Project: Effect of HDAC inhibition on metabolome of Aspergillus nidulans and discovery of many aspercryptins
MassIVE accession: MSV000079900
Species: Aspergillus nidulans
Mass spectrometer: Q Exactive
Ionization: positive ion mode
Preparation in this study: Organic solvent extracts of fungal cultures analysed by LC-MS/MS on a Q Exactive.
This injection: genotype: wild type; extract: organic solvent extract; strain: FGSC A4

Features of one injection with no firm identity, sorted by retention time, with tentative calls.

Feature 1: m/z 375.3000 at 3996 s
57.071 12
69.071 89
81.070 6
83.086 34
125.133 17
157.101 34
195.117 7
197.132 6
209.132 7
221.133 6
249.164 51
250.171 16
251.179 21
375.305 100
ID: By mass alone: 157.101 C12H13+, 125.133 C9H17+, 83.086 C6H11+, 81.070 C6H9+, 69.071 C5H9+, 57.071 C4H9+. Formula candidates: C23H39N2O2+ 0.41. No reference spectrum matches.

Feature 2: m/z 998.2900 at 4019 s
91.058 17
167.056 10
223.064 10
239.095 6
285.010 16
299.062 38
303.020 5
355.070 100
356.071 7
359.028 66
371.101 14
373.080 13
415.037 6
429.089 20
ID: Likely siloxane background ion.

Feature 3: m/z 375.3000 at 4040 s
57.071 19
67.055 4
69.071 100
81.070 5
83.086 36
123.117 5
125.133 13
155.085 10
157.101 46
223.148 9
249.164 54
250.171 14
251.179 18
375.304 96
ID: By mass alone: 157.101 C12H13+, 155.085 C12H11+, 125.133 C9H17+, 123.117 C9H15+, 83.086 C6H11+, 81.070 C6H9+, 69.071 C5H9+, 57.071 C4H9+. Formula candidates: C23H39N2O2+ 0.45. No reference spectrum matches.

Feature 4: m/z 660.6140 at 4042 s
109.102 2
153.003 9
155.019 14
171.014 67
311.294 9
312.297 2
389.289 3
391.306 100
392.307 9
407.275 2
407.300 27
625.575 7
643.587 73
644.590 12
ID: Ion formula probably C39H82NO6+.
Annotated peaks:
  391.306 C21H43O6+
  643.587 C39H79O6+ (loss of NH3)

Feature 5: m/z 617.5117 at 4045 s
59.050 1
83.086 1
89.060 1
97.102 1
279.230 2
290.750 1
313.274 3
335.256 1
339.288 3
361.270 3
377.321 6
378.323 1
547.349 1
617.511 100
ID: Composition C37H70NaO5+; not identified further.

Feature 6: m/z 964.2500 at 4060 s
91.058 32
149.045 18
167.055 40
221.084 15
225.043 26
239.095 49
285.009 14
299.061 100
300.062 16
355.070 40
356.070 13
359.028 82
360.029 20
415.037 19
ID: Likely siloxane background ion.

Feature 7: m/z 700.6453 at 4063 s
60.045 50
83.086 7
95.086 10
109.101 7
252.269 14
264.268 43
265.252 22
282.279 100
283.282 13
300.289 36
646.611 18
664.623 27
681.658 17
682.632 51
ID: Likely formula C42H85NO6 ([M+H]+, ion C42H86NO6+).
Annotated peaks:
  60.045 C2H6NO+
  83.086 C6H11+
  95.086 C7H11+
  109.101 C8H13+
  252.269 C17H34N+
  264.268 C18H34N+
  265.252 C18H33O+
  282.279 C18H36NO+
  300.289 C18H38NO2+
  664.623 C42H82NO4+ (loss of 2 H2O)

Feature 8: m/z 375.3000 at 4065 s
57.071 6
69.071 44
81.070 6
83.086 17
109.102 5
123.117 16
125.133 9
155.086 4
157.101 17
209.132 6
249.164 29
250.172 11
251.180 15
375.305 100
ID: By mass alone: 157.101 C12H13+, 155.086 C12H11+, 125.133 C9H17+, 123.117 C9H15+, 109.102 C8H13+, 83.086 C6H11+, 81.070 C6H9+, 69.071 C5H9+. Formula candidates: C23H39N2O2+ 0.27. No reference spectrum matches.

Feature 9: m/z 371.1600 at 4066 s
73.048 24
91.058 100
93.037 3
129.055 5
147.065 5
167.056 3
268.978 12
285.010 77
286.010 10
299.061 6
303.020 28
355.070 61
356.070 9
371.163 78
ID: Likely siloxane background ion.

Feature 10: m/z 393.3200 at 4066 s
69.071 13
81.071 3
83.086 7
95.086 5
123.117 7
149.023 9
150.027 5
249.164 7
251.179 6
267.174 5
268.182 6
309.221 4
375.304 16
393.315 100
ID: By mass alone: 123.117 C9H15+, 95.086 C7H11+, 83.086 C6H11+, 81.071 C6H9+, 69.071 C5H9+. No confident formula. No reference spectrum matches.

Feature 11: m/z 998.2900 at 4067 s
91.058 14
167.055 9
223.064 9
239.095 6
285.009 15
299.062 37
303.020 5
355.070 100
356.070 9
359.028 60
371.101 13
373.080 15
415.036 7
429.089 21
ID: Likely siloxane background ion.

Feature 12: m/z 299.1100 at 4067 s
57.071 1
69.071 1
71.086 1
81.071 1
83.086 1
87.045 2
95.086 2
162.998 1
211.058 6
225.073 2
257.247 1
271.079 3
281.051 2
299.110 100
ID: Tentatively Triethyl citrate, CCOC(=O)CC(O)(CC(=O)OCC)C(=O)OCC or a related isomer (C12H20O7, [M+Na]+).
Annotated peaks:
  57.071 C4H9+
  69.071 C5H9+
  71.086 C5H11+
  81.071 C6H9+
  83.086 C6H11+
  87.045 C4H7O2+
  95.086 C7H11+
  211.058 C8H12NaO5+ (loss of C4H8O2)
  225.073 C9H14NaO5+ (loss of C3H6O2)
  271.079 C10H16NaO7+ (loss of C2H4)
  299.110 precursor
Possible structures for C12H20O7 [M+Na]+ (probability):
  Triethyl citrate, CCOC(=O)CC(O)(CC(=O)OCC)C(=O)OCC, p=43%
  something else, p=57%

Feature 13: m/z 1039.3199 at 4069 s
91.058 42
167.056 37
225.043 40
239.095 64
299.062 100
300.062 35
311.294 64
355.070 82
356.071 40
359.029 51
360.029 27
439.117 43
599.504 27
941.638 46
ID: No confident formula. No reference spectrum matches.

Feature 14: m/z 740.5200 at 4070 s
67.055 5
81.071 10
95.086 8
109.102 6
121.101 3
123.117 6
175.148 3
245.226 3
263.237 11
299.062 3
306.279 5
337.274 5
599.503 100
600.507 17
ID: Likely formula C39H76NO8P ([M+Na]+, ion C39H76NNaO8P+). Class: Glycerophospholipids. This ion alone may not settle the call.
Annotated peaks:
  67.055 C5H7+
  81.071 C6H9+
  95.086 C7H11+
  109.102 C8H13+
  123.117 C9H15+
  263.237 C18H31O+
  306.279 C20H36NO+
  599.503 C37H68NaO4+ (loss of C2H8NO4P)

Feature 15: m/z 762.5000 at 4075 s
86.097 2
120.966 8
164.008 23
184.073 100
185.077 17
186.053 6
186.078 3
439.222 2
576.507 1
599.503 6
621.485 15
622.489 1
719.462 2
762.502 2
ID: Ion formula probably C41H74NNaO8P+. Class: Glycerophospholipids.
Annotated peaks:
  164.008 C2H8NNaO4P+
  621.485 C39H66NaO4+ (loss of C2H8NO4P)
  762.502 precursor

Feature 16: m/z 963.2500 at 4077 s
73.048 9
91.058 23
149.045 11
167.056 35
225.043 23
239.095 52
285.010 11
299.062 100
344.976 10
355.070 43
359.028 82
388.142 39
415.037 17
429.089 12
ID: Likely siloxane background ion.

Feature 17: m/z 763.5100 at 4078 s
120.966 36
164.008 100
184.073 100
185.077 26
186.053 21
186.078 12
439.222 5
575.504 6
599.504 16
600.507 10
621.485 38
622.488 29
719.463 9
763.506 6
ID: Ion formula probably C41H74NNaO8P+. What was isolated is the M+1 isotope of that ion.

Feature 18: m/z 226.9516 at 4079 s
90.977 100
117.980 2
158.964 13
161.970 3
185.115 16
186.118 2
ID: Reads as salt cluster ion (C3HO4F3Na3+).

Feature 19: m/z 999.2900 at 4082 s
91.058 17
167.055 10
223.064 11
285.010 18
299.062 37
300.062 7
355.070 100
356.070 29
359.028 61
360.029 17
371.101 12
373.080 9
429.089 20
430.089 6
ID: Likely siloxane background ion.

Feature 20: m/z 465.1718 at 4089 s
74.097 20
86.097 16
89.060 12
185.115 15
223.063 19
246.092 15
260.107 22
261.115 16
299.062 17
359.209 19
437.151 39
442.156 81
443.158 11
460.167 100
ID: By mass alone: 89.060 C4H9O2+, 86.097 C5H12N+, 74.097 C4H12N+. No confident formula. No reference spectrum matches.

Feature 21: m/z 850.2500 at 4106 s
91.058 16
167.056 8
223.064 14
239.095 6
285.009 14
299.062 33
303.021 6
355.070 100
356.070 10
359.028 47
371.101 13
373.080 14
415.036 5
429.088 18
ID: Likely siloxane background ion.

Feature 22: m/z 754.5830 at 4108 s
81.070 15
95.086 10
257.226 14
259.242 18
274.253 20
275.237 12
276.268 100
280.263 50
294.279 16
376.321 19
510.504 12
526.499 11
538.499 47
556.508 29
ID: Likely formula C43H79NO9 ([M+H]+, ion C43H80NO9+).
Annotated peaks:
  81.070 C6H9+
  95.086 C7H11+
  257.226 C19H29+
  259.242 C19H31+
  274.253 C19H32N+
  276.268 C19H34N+
  280.263 C18H34NO+
  294.279 C19H36NO+
  376.321 C24H42NO2+
  510.504 C36H64N+
  526.499 C36H64NO+

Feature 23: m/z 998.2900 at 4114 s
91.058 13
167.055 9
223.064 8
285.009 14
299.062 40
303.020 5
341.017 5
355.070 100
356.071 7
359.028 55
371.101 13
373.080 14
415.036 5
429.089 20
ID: Likely siloxane background ion.

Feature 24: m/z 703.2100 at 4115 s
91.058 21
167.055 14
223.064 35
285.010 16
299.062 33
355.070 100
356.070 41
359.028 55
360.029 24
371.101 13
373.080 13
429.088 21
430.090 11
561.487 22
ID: Likely siloxane background ion.

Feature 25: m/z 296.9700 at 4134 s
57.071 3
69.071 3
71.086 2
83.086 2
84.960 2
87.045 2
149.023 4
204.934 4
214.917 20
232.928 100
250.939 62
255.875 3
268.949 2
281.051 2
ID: Likely inorganic or metal-containing ion.

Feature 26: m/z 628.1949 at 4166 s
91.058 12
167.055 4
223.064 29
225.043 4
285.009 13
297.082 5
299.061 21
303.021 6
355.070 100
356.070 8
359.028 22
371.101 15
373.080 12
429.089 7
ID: Likely siloxane background ion.

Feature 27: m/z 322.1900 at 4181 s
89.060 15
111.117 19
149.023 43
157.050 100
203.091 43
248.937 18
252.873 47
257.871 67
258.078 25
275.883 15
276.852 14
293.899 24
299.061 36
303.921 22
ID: By mass alone: 111.117 C8H15+, 89.060 C4H9O2+. No confident formula. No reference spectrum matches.

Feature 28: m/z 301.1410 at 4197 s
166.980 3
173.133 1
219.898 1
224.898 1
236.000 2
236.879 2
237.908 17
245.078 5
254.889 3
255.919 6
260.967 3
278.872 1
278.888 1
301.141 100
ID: Ion formula probably C16H22NaO4+.

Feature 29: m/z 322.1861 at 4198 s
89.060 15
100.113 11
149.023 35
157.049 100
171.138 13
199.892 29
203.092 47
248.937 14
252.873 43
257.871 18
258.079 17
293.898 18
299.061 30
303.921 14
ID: Ion formula probably C14H28NO7+.
Annotated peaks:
  89.060 C4H9O2+
  100.113 C6H14N+
  149.023 C8H5O3+ (loss of C6H23NO4)
  157.049 C7H9O4+ (loss of C7H19NO3)
  171.138 C10H19O2+ (loss of C4H9NO5)
  203.092 C9H15O5+ (loss of C5H13NO2)
